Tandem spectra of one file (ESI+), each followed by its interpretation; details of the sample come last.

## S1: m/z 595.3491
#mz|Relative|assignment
180.1022|28|C10H14NO2+
195.8389|12|
195.9125|13|
195.9924|11|
200.1873|16|
270.1609|15|C18H22O2+•
303.1706|100|C17H23N2O3+
305.1892|17|C22H25O+
340.9827|43|
343.0714|14|
352.8637|11|
466.9560|20|
470.2652|99|
571.5833|21|
Annotation?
Ion formula probably C33H47N4O6+. Class: Tetrapyrroles and derivatives. Estimated probability 0.57. Eluted at 9.5 min.

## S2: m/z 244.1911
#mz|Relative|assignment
93.8814|11|
93.9074|9|
130.9584|11|
130.9693|9|
130.9890|10|
131.0365|12|
131.0592|8|
131.0868|9|
195.7845|13|
195.8353|13|
195.8635|9|
195.9154|9|
200.1909|15|
226.1800|100|C13H24NO2+ (H2O lost)
What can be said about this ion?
Ion formula probably C13H26NO3+. Another ion of the same compound would help confirm this. Estimated probability 0.74. Eluted at 8.4 min.

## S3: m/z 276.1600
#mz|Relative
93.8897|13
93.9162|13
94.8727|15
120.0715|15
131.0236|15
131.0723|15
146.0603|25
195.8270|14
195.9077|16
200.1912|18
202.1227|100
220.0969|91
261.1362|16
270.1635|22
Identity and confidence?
Formula candidates: C16H22NO3+ (score 0.39, explains 37%). Precursor loses C4H8 to 220.0969. Eluted at 10.4 min.

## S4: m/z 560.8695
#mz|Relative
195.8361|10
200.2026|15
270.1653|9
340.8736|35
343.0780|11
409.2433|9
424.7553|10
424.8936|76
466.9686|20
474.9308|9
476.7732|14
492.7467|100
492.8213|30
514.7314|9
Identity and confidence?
Reads as inorganic or metal-containing ion. Estimated probability 0.65. Eluted at 0.9 min.

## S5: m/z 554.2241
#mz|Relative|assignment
168.1067|3|
195.7962|7|
195.8751|6|
200.1912|8|
270.1611|6|
340.9419|22|
341.0474|4|
343.0758|6|
352.8622|7|
409.2378|6|
466.9636|10|
474.9409|5|
480.2856|4|
519.1863|100|C26H31O11+ (H2O + NH3 lost)
Annotation?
Ion formula probably C26H36NO12+. A better scan would help confirm this. Estimated probability 0.69. Eluted at 8.3 min.

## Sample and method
Source: Homo sapiens
Instrument: LTQ Orbitrap
Study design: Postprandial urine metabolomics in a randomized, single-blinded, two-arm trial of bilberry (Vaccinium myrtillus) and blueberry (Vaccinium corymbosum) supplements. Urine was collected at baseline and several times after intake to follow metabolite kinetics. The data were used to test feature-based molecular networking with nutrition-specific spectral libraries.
Time: 240 min
Treatment: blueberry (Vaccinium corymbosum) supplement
Material: urine
Method: positive ionization, DDA, LTQ Orbitrap
Dataset: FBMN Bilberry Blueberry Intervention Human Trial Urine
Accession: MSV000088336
